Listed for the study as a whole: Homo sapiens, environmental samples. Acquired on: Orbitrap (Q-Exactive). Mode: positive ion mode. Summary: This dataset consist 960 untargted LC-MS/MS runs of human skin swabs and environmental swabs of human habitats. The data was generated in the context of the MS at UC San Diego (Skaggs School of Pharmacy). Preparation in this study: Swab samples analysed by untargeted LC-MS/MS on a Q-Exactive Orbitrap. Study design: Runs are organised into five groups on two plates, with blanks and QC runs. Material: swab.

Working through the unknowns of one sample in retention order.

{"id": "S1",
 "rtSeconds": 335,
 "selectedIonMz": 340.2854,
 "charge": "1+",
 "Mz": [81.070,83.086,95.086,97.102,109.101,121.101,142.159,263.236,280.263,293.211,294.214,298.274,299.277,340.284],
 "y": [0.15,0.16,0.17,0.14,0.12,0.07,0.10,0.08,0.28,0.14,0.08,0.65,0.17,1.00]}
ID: C20H38NO3+; most likely C20H37NO3 as [M+H]+. No structure assigned. (p = 0.77).
Assigned peaks: 81.070 = C6H9+; 83.086 = C6H11+; 95.086 = C7H11+; 97.102 = C7H13+; 109.101 = C8H13+; 142.159 = C9H20N+ loss of C11H18O3; 263.236 = C18H31O+ loss of C2H7NO2; 280.263 = C18H34NO+ loss of C2H4O2; 298.274 = C18H36NO2+ loss of C2H2O; 340.284 = precursor

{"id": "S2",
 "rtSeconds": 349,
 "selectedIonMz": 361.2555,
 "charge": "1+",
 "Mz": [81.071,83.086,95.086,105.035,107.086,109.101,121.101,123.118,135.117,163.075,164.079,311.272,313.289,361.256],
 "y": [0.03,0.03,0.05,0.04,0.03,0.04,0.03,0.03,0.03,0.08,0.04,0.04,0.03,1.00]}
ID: Fragments with one fitting formula: 135.117 C10H15+, 109.101 C8H13+, 107.086 C8H11+, 95.086 C7H11+, 83.086 C6H11+, 81.071 C6H9+. No confident formula. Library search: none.

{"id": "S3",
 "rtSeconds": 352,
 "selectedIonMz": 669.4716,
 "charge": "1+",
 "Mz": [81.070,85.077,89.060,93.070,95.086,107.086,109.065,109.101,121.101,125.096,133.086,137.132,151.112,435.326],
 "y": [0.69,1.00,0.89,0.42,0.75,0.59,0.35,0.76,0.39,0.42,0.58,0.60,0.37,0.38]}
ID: Fragments with one fitting formula: 137.132 C10H17+, 109.101 C8H13+, 109.065 C7H9O+, 107.086 C8H11+, 95.086 C7H11+, 93.070 C7H9+, 89.060 C4H9O2+, 85.077 C4H9N2+, 81.070 C6H9+. Commonly read as 89.060 (polyethylene glycol unit), though other structures fit. No confident formula. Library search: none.

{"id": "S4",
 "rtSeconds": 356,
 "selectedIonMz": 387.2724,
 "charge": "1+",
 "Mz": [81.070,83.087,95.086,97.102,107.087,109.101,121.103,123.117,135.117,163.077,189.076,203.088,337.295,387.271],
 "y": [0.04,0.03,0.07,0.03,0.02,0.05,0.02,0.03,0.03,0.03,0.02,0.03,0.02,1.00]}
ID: Fragments with one fitting formula: 135.117 C10H15+, 123.117 C9H15+, 109.101 C8H13+, 97.102 C7H13+, 95.086 C7H11+, 81.070 C6H9+. Candidate ion formulas, none certain: C21H39O6+ 0.10. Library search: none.

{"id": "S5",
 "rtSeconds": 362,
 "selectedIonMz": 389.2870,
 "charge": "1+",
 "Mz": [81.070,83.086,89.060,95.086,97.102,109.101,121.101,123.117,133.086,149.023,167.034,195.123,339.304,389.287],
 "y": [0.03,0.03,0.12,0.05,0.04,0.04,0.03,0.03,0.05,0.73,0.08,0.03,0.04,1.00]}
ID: Fragments with one fitting formula: 109.101 C8H13+, 97.102 C7H13+, 95.086 C7H11+, 89.060 C4H9O2+. Commonly read as 89.060 (polyethylene glycol unit), though other structures fit. No confident formula. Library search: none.

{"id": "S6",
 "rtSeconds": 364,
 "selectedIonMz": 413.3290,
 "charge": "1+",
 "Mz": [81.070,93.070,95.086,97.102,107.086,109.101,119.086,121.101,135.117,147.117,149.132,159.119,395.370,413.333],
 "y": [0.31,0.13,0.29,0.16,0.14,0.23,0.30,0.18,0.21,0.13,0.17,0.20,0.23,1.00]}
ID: Fragments with one fitting formula: 149.132 C11H17+, 147.117 C11H15+, 135.117 C10H15+, 119.086 C9H11+, 109.101 C8H13+, 107.086 C8H11+, 97.102 C7H13+, 95.086 C7H11+, 93.070 C7H9+, 81.070 C6H9+. No confident formula. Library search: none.

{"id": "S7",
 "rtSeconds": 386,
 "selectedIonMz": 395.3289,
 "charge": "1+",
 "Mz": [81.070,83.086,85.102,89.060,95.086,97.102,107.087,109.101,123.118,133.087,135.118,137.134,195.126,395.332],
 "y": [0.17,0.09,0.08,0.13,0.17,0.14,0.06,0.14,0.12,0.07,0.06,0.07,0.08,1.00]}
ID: Fragments with one fitting formula: 109.101 C8H13+, 97.102 C7H13+, 95.086 C7H11+, 89.060 C4H9O2+, 85.102 C6H13+, 83.086 C6H11+, 81.070 C6H9+. Commonly read as 89.060 (polyethylene glycol unit), though other structures fit. No confident formula. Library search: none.

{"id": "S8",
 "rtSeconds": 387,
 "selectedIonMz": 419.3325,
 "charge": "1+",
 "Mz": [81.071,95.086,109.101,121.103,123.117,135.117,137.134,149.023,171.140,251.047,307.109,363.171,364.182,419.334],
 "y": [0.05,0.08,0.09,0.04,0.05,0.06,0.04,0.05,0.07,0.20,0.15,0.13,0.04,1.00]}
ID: Fragments with one fitting formula: 135.117 C10H15+, 123.117 C9H15+, 109.101 C8H13+, 95.086 C7H11+. No confident formula. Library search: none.

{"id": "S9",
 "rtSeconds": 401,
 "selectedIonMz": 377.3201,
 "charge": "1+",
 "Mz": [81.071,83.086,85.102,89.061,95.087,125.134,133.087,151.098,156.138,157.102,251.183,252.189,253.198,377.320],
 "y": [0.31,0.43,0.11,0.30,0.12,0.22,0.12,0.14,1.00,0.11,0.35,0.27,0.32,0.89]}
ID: Best ion formula, uncertain: C28H41+.

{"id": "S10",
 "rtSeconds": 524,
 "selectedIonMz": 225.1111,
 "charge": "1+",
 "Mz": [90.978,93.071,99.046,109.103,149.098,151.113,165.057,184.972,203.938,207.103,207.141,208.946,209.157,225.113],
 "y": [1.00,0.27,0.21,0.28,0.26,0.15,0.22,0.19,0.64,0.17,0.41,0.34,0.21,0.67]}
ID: Best ion formula, uncertain: C12H17O4+. The call may need more than this one scan. Some main peaks are unassigned, so the spectrum may be mixed.
